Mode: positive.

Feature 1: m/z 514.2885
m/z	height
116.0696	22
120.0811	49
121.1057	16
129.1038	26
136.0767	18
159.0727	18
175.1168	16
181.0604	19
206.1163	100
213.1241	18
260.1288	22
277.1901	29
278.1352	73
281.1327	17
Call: Low-mass fragments fit 136.0767 C8H10NO+, 120.0811 C8H10N+. Commonly read as 136.0767 (tyrosine immonium), 120.0811 (phenylalanine immonium), though other structures fit. Retention 203 s.

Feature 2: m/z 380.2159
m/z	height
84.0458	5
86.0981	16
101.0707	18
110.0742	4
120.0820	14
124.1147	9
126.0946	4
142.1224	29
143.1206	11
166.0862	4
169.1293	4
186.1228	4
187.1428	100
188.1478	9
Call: The ion is C19H30N3O5+. Retention 210 s.

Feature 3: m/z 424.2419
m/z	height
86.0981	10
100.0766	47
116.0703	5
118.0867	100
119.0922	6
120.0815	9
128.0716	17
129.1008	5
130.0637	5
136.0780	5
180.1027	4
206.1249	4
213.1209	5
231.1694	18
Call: Low-mass fragments fit 128.0716 C6H10NO2+, 120.0815 C8H10N+, 118.0867 C5H12NO2+, 100.0766 C5H10NO+. Retention 210 s.

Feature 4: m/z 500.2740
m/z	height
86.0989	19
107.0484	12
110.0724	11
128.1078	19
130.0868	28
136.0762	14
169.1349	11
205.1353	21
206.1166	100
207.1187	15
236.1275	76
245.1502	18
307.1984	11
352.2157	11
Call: Ion formula probably C27H38N3O6+. Retention 210 s.
Structure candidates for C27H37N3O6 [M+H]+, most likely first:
  O=C(CO)NCCCCN(CCCNC(=O)CCc1ccc(O)cc1)C(=O)CCc1ccc(O)cc1 (in silico) 11%
  none of these 89%
Peak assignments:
  m/z 352.2157 C22H28N2O2+•
  m/z 245.1502 C11H21N2O4+
  m/z 236.1275 C13H18NO3+
  m/z 206.1166 C12H16NO2+
  m/z 205.1353 C12H17N2O+
  m/z 169.1349 C9H17N2O+
  m/z 136.0762 C8H10NO+
  m/z 130.0868 C6H12NO2+
  m/z 128.1078 C7H14NO+
  m/z 110.0724 C5H8N3+

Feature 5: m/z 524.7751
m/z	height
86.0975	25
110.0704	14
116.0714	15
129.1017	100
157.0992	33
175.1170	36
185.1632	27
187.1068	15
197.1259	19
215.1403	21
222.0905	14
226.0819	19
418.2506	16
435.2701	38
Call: Low-mass fragments fit 116.0714 C5H10NO2+, 86.0975 C5H12N+. Commonly read as 86.0975 (leucine or isoleucine immonium), though other structures fit. Retention 211 s.

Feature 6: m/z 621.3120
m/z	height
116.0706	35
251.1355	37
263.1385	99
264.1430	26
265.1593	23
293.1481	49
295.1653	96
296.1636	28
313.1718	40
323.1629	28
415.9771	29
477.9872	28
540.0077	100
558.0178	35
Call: Low-mass fragments fit 116.0706 C5H10NO2+. Retention 213 s.

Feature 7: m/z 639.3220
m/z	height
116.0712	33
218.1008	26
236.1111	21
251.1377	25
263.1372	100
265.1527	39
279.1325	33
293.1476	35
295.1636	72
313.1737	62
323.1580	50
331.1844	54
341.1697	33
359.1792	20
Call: Ion formula probably C30H47N4O11+. Retention 214 s.
Structure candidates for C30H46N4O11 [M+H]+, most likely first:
  CC(C)CC(NC(=O)C(NCC(=O)C(O)C(O)C(O)CO)C(C)O)C(=O)NC(Cc1ccccc1)C(=O)N1CCCC1C(=O)O (in silico) 14%
  none of these 86%
Peak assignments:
  m/z 359.1792 C11H27N4O9+
  m/z 331.1844 C10H27N4O8+
  m/z 323.1580 C11H23N4O7+
  m/z 116.0712 C5H10NO2+

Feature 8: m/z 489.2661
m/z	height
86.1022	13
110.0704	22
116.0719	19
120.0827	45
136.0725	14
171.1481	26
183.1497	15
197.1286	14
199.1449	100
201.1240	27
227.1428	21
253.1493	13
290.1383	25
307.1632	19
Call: Low-mass fragments fit 116.0719 C5H10NO2+. Retention 214 s.

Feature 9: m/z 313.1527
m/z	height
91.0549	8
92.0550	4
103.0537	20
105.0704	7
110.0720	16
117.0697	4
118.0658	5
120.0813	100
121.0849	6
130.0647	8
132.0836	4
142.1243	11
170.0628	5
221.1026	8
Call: Tentatively Phe-Phe, NC(Cc1ccccc1)C(=O)NC(Cc1ccccc1)C(=O)O or a related isomer (C18H20N2O3, [M+H]+). Retention 214 s.
Structure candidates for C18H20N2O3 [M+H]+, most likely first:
  Phe-Phe, NC(Cc1ccccc1)C(=O)NC(Cc1ccccc1)C(=O)O 66%
  O=CC(Cc1ccccc1)NNC(C=O)Cc1ccc(O)cc1 3%
  none of these 31%
Peak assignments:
  m/z 130.0647 C9H8N+
  m/z 120.0813 C8H10N+
  m/z 118.0658 C8H8N+
  m/z 117.0697 C9H9+
  m/z 105.0704 C8H9+
  m/z 103.0537 C8H7+
  m/z 91.0549 C7H7+

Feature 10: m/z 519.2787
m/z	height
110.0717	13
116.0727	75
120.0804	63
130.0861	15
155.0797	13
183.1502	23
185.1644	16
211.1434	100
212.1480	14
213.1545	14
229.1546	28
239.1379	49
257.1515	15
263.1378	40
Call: Ion C26H39N4O7+, likely [M+H]+ of C26H38N4O7; structure open. Likely class: Carboxylic acids and derivatives. Retention 214 s.
Peak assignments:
  m/z 263.1378 C14H19N2O3+
  m/z 257.1515 C12H21N2O4+
  m/z 239.1379 C12H19N2O3+
  m/z 229.1546 C11H21N2O3+
  m/z 211.1434 C11H19N2O2+
  m/z 185.1644 C10H21N2O+
  m/z 183.1502 C10H19N2O+
  m/z 130.0861 C6H12NO2+
  m/z 120.0804 C8H10N+
  m/z 110.0717 C5H8N3+

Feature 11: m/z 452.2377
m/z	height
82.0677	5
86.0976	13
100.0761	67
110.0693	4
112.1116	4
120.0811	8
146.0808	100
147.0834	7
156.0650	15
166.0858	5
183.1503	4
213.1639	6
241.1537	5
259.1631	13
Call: Ion C22H34N3O7+, likely [M+H]+ of C22H33N3O7; structure open. Likely class: Carboxylic acids and derivatives. Retention 215 s.
Peak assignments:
  m/z 241.1537 C12H21N2O3+
  m/z 213.1639 C16H21+
  m/z 183.1503 C10H19N2O+
  m/z 166.0858 C9H12NO2+
  m/z 156.0650 C7H10NO3+
  m/z 146.0808 C6H12NO3+
  m/z 120.0811 C8H10N+
  m/z 112.1116 C7H14N+
  m/z 100.0761 C5H10NO+
  m/z 86.0976 C5H12N+

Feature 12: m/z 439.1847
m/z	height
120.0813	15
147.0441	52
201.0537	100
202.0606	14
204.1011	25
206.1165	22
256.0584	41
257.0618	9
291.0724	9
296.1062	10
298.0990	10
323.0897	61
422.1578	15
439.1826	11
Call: Ion C24H27N2O6+, likely [M+H]+ of C24H26N2O6; structure open. Retention 217 s.
Peak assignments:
  m/z 439.1826 C24H27N2O6+ precursor
  m/z 422.1578 C24H24NO6+
  m/z 296.1062 C21H14NO+
  m/z 204.1011 C12H14NO2+
  m/z 201.0537 C12H9O3+
  m/z 147.0441 C9H7O2+
  m/z 120.0813 C8H10N+

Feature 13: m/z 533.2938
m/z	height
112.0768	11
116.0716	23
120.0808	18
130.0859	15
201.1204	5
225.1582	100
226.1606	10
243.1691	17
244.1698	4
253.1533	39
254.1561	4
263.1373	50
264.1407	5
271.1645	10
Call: The ion is C27H41N4O7+. Retention 217 s.
Peak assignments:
  m/z 271.1645 C13H23N2O4+
  m/z 130.0859 C6H12NO2+
  m/z 120.0808 C8H10N+
  m/z 116.0716 C5H10NO2+
  m/z 112.0768 C6H10NO+

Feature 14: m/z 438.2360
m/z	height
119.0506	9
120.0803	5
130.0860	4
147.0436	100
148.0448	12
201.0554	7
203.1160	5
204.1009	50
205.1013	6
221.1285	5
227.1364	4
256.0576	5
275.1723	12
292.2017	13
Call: Likely Dicoumaroyl Spermidine, O=C(C=Cc1ccc(O)cc1)NCCCCNCCCNC(=O)C=Cc1ccc(O)cc1 (C25H31N3O4, [M+H]+). Retention 218 s.
Structure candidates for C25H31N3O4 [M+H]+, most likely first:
  Dicoumaroyl Spermidine, O=C(C=Cc1ccc(O)cc1)NCCCCNCCCNC(=O)C=Cc1ccc(O)cc1 75%
  O=C1CC(c2ccc(O)cc2)NCCCN(C(=O)C=Cc2ccc(O)cc2)CCCCN1 7%
  none of these 18%
Peak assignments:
  m/z 292.2017 C16H26N3O2+
  m/z 221.1285 C12H17N2O2+ (*NCCCNC(=O)C=Cc1ccc(O)cc1)
  m/z 201.0554 C12H9O3+
  m/z 147.0436 C9H7O2+ coumaroyl acylium
  m/z 130.0860 C6H12NO2+
  m/z 120.0803 C8H10N+

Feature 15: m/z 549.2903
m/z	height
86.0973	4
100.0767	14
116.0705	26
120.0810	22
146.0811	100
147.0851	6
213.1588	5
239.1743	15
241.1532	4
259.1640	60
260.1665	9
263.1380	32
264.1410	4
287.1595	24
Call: Ion formula probably C27H41N4O8+. Retention 222 s.
Peak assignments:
  m/z 287.1595 C13H23N2O5+
  m/z 263.1380 C14H19N2O3+
  m/z 259.1640 C12H23N2O4+
  m/z 239.1743 C13H23N2O2+
  m/z 213.1588 C11H21N2O2+
  m/z 146.0811 C6H12NO3+
  m/z 120.0810 C8H10N+
  m/z 116.0705 C5H10NO2+
  m/z 100.0767 C5H10NO+
  m/z 86.0973 C5H12N+

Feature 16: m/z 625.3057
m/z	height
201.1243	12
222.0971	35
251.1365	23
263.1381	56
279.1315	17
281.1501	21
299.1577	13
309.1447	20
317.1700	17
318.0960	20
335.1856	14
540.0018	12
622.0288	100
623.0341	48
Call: Ion C29H45N4O11+, likely [M+H]+ of C29H44N4O11; structure open. Retention 222 s.
Peak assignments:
  m/z 317.1700 C14H25N2O6+
  m/z 309.1447 C15H21N2O5+
  m/z 299.1577 C9H23N4O7+
  m/z 281.1501 C14H21N2O4+
  m/z 279.1315 C9H19N4O6+
  m/z 263.1381 C14H19N2O3+
  m/z 251.1365 C8H19N4O5+
  m/z 222.0971 C8H16NO6+
  m/z 201.1243 C9H17N2O3+

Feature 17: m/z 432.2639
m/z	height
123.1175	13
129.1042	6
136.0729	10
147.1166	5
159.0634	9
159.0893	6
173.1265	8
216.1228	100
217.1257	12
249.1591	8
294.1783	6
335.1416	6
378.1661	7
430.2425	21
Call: Low-mass fragments fit 147.1166 C11H15+, 123.1175 C9H15+. Retention 222 s.

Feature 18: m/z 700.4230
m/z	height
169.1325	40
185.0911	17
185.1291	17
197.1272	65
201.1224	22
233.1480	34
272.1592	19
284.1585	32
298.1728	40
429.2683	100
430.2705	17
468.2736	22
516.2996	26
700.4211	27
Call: Ion formula probably C32H58N7O10+. Retention 224 s.
Peak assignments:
  m/z 700.4211 C32H58N7O10+ precursor
  m/z 468.2736 C23H38N3O7+
  m/z 298.1728 C9H24N5O6+
  m/z 197.1272 C8H15N5O+•
  m/z 185.1291 C9H17N2O2+
  m/z 185.0911 C6H11N5O2+•

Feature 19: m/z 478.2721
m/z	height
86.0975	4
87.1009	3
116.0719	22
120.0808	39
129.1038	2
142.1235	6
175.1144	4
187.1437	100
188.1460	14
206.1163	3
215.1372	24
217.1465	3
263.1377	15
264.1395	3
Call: Low-mass fragments fit 142.1235 C8H16NO+, 120.0808 C8H10N+, 116.0719 C5H10NO2+. Commonly read as 120.0808 (phenylalanine immonium), though other structures fit. Retention 224 s.

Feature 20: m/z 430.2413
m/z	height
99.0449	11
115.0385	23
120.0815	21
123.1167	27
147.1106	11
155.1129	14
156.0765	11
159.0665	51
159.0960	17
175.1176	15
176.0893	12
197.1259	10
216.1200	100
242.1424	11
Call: Ion formula probably C22H32N5O4+. A better scan would help confirm this. Retention 224 s.

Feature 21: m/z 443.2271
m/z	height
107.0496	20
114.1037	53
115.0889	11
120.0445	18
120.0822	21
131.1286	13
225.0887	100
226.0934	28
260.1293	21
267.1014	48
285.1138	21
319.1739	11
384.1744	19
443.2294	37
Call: Ion C23H31N4O5+, likely [M+H]+ of C23H30N4O5; structure open. Retention 226 s.
Peak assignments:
  m/z 443.2294 C23H31N4O5+ precursor
  m/z 285.1138 C17H17O4+
  m/z 267.1014 C17H15O3+
  m/z 260.1293 C15H18NO3+
  m/z 225.0887 C10H13N2O4+
  m/z 131.1286 C5H15N4+
  m/z 120.0445 C7H6NO+
  m/z 114.1037 C5H12N3+
  m/z 107.0496 C7H7O+

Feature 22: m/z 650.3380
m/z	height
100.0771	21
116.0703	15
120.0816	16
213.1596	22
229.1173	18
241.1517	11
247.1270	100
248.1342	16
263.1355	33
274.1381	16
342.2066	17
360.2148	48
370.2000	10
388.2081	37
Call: Ion C31H48N5O10+, likely [M+H]+ of C31H47N5O10; structure open. Retention 226 s.
Peak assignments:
  m/z 388.2081 C17H30N3O7+
  m/z 360.2148 C16H30N3O6+
  m/z 342.2066 C21H28NO3+
  m/z 274.1381 C6H20N5O7+
  m/z 263.1355 C9H19N4O5+
  m/z 248.1342 C8H18N5O4+
  m/z 241.1517 C7H21N4O5+
  m/z 213.1596 C11H21N2O2+
  m/z 120.0816 C8H10N+
  m/z 116.0703 C5H10NO2+

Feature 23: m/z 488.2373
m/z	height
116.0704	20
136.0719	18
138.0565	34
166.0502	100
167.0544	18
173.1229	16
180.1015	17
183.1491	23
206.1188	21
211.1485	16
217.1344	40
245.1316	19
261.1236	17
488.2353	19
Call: Low-mass fragments fit 116.0704 C5H10NO2+. Retention 229 s.

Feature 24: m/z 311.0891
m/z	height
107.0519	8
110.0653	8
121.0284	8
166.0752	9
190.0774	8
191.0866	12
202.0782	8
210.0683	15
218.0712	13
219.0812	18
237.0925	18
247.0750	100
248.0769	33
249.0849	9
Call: Ion formula probably C18H15O5+. Retention 232 s.
Peak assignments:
  m/z 247.0750 C17H11O2+
  m/z 237.0925 C16H13O2+
  m/z 219.0812 C16H11O+
  m/z 210.0683 C14H10O2+•
  m/z 191.0866 C15H11+
  m/z 121.0284 C7H5O2+

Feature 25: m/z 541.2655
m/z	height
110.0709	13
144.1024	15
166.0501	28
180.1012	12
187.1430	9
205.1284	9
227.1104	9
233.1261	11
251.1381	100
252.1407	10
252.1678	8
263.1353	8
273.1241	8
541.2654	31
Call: Low-mass fragments fit 110.0709 C5H8N3+. Retention 238 s.

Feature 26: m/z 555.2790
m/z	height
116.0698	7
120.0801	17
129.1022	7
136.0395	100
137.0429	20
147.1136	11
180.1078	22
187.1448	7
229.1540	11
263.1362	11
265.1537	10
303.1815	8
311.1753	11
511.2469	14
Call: Low-mass fragments fit 116.0698 C5H10NO2+. Retention 239 s.

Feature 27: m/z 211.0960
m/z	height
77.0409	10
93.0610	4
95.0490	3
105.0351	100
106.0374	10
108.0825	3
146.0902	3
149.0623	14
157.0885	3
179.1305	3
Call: The ion is C11H15O4+. A better scan would help confirm this. Much of the strong signal is not assigned to this ion. Retention 242 s.

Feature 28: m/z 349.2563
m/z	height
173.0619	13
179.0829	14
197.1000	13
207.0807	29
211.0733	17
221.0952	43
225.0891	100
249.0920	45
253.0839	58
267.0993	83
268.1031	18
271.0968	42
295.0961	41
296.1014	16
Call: No annotation. Retention 242 s.

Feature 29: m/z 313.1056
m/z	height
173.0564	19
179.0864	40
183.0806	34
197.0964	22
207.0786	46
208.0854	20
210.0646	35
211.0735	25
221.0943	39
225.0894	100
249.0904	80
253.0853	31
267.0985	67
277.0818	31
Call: The ion is C18H17O5+. A better scan would help confirm this. Retention 243 s.

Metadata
Sample origin: Mus musculus
Acquired on: maXis 4G
Material: feces
Extract: methanol-water (7:3)
Treatment: glycocholic acid gavage
Dataset: Bile acids gavage experiment
